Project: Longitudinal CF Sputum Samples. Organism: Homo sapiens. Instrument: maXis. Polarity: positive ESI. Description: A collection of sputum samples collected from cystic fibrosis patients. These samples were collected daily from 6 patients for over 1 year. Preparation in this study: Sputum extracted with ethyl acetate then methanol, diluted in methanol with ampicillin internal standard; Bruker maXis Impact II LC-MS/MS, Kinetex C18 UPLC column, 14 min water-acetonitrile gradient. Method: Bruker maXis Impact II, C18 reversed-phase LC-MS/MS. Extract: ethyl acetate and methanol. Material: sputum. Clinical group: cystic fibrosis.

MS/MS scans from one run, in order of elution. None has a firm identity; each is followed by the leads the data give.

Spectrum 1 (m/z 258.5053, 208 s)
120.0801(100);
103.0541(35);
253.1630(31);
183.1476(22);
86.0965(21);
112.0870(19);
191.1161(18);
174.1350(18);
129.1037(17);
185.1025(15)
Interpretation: Formula: undetermined. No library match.

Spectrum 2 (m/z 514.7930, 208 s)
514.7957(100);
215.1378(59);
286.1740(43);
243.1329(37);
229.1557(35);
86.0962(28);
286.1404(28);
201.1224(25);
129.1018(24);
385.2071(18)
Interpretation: Fragments with one fitting formula: 86.0962 C5H12N+. Possible markers: 86.0962 (leucine or isoleucine immonium). Formula: undetermined. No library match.

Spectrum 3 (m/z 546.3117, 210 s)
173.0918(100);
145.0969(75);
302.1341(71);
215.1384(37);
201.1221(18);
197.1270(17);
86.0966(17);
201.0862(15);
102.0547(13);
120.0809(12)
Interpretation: Ion formula probably C24H44N5O9+. (p = 0.65)

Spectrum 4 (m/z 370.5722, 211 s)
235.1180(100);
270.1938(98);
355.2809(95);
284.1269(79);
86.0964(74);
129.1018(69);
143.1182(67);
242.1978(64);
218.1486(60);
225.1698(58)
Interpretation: Fragments with one fitting formula: 143.1182 C7H15N2O+, 129.1018 C6H13N2O+, 86.0964 C5H12N+. Possible markers: 86.0964 (leucine or isoleucine immonium). Formula: undetermined. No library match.

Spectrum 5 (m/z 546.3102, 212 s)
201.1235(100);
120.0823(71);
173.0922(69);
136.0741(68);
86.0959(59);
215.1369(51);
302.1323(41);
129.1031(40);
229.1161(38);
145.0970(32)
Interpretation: Fragments with one fitting formula: 145.0970 C6H13N2O2+, 86.0959 C5H12N+. Possible markers: 86.0959 (leucine or isoleucine immonium). Formula: undetermined. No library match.

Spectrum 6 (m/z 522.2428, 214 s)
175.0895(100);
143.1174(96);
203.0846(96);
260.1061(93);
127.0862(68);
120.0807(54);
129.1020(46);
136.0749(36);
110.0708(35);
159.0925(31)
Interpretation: Ion formula probably C21H40N5O6S2+. (p = 0.69)

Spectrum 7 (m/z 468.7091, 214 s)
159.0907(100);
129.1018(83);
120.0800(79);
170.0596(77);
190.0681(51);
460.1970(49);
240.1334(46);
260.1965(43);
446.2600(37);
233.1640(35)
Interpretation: Fragments with one fitting formula: 159.0907 C10H11N2+, 129.1018 C6H13N2O+, 120.0800 C8H10N+. Possible markers: 159.0907 (tryptophan immonium), 120.0800 (phenylalanine immonium). Formula: undetermined. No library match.

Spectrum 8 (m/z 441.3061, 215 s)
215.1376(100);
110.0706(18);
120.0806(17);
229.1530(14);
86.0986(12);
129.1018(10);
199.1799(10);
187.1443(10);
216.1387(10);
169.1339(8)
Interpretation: The ion is C22H41N4O5+. A better scan would help confirm this.

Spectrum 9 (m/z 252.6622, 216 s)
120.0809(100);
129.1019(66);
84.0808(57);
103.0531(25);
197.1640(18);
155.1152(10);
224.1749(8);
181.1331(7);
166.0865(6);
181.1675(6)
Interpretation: Formula: undetermined. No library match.

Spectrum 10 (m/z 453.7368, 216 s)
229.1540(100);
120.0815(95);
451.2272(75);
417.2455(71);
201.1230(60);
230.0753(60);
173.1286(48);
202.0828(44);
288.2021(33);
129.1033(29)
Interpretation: Formula: undetermined. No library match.

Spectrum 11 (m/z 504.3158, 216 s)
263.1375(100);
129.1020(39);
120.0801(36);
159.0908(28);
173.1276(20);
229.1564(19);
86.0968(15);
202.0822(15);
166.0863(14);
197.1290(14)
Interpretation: Fragments with one fitting formula: 166.0863 C9H12NO2+, 159.0908 C10H11N2+, 129.1020 C6H13N2O+, 120.0801 C8H10N+, 86.0968 C5H12N+. Possible markers: 159.0908 (tryptophan immonium), 120.0801 (phenylalanine immonium). Formula: undetermined. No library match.

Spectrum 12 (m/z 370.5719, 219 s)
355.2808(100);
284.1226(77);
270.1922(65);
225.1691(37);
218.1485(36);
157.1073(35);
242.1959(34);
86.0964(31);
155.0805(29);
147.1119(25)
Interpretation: Fragments with one fitting formula: 147.1119 C6H15N2O2+, 86.0964 C5H12N+. Possible markers: 86.0964 (leucine or isoleucine immonium). Formula: undetermined. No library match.

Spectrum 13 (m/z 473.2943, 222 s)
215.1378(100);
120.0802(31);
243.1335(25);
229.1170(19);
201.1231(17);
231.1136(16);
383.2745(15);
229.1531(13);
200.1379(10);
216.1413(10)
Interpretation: Likely formula C22H40N4O7 ([M+H]+, ion C22H41N4O7+). A better scan would help confirm this. (p = 0.86)

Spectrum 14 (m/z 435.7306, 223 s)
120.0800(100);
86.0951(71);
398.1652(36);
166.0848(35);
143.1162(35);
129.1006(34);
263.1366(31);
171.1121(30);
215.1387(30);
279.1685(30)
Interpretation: Fragments with one fitting formula: 120.0800 C8H10N+. Possible markers: 120.0800 (phenylalanine immonium). Formula: undetermined. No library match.

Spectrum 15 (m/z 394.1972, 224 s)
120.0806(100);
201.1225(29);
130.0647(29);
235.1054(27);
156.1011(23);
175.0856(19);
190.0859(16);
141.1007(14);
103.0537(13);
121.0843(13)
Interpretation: Likely formula C19H27N3O6 ([M+H]+, ion C19H28N3O6+). Class: Polypeptides. (p = 0.93).
Chance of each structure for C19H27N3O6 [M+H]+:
  Asp-Phe-Ile, CCC(C)C(NC(=O)C(Cc1ccccc1)NC(=O)C(N)CC(=O)O)C(=O)O 8%
  Asp-Phe-Leu, CC(C)CC(NC(=O)C(Cc1ccccc1)NC(=O)C(N)CC(=O)O)C(=O)O 6%
  not listed 86%

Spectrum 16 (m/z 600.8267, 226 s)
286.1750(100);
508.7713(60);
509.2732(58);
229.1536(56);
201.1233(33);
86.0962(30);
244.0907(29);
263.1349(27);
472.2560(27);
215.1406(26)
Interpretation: Fragments with one fitting formula: 86.0962 C5H12N+. Possible markers: 86.0962 (leucine or isoleucine immonium). Formula: undetermined. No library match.

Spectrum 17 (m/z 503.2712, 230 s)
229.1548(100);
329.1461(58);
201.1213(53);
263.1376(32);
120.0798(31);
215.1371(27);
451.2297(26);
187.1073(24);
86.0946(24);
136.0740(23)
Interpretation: Fragments with one fitting formula: 120.0798 C8H10N+. Possible markers: 120.0798 (phenylalanine immonium). Formula: undetermined. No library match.

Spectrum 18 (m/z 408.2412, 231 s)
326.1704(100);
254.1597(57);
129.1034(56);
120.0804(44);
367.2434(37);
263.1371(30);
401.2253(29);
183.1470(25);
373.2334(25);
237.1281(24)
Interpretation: Fragments with one fitting formula: 120.0804 C8H10N+. Possible markers: 120.0804 (phenylalanine immonium). Formula: undetermined. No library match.

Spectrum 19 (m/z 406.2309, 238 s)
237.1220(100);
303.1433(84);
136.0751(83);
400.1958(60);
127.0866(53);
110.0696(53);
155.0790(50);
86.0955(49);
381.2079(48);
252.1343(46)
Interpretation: Fragments with one fitting formula: 127.0866 C6H11N2O+. Formula: undetermined. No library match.

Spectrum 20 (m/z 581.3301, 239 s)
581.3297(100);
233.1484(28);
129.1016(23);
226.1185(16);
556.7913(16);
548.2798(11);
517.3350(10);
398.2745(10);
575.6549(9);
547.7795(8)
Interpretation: Formula: undetermined. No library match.

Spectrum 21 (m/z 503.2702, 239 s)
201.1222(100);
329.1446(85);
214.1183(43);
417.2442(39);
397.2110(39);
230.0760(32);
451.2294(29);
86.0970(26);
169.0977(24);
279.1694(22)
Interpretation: Formula: undetermined. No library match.

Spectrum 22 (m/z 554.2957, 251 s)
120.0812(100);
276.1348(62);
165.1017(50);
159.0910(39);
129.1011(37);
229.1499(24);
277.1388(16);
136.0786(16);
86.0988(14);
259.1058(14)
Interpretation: Likely formula C29H39N5O6 ([M+H]+, ion C29H40N5O6+). Class: Polypeptides. A better scan would help confirm this. (p = 0.93).
Chance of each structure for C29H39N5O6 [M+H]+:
  CC(C)CC(NC(=O)C(CCC(N)=O)NC(=O)C(N)Cc1ccccc1)C(=O)NC(Cc1ccccc1)C(=O)O (in silico) 14%
  CCC(C)C(NC(=O)C(CCC(N)=O)NC(=O)C(N)Cc1ccccc1)C(=O)NC(Cc1ccccc1)C(=O)O (in silico) 5%
  not listed 81%

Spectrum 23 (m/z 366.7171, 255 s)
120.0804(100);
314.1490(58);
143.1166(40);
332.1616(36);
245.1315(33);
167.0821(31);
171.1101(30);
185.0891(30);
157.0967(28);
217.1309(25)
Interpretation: Fragments with one fitting formula: 157.0967 C7H13N2O2+, 120.0804 C8H10N+. Possible markers: 120.0804 (phenylalanine immonium). Formula: undetermined. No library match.

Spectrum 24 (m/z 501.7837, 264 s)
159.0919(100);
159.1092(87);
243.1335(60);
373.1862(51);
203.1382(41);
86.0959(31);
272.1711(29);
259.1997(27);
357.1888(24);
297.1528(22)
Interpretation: Fragments with one fitting formula: 159.0919 C10H11N2+, 86.0959 C5H12N+. Possible markers: 159.0919 (tryptophan immonium), 86.0959 (leucine or isoleucine immonium). Formula: undetermined. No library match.

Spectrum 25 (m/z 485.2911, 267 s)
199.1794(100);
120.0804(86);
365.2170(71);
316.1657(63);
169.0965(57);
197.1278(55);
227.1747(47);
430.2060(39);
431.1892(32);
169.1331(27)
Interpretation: Fragments with one fitting formula: 169.1331 C9H17N2O+, 120.0804 C8H10N+. Possible markers: 120.0804 (phenylalanine immonium). Formula: undetermined. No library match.

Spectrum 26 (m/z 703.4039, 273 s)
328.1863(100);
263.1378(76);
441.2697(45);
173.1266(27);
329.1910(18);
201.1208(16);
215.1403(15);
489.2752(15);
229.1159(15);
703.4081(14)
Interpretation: Likely formula C35H54N6O9 ([M+H]+, ion C35H55N6O9+). A better scan would help confirm this. (p = 0.78)

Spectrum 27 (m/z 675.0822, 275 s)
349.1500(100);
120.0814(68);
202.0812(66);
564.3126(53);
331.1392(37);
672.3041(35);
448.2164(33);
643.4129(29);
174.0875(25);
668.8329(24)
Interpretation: Formula: undetermined. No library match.

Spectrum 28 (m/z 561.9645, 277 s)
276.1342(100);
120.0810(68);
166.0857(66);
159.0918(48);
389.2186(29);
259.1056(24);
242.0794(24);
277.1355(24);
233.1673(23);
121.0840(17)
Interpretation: Fragments with one fitting formula: 159.0918 C10H11N2+, 120.0810 C8H10N+. Possible markers: 159.0918 (tryptophan immonium), 120.0810 (phenylalanine immonium). Formula: undetermined. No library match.

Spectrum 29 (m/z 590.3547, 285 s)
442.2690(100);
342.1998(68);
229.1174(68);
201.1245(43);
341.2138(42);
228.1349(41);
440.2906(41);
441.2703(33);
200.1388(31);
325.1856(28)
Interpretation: Formula: undetermined. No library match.

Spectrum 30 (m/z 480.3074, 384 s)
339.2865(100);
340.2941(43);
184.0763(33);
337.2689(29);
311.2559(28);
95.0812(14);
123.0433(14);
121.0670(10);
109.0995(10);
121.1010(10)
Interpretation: The ion is C23H47NO7P+.
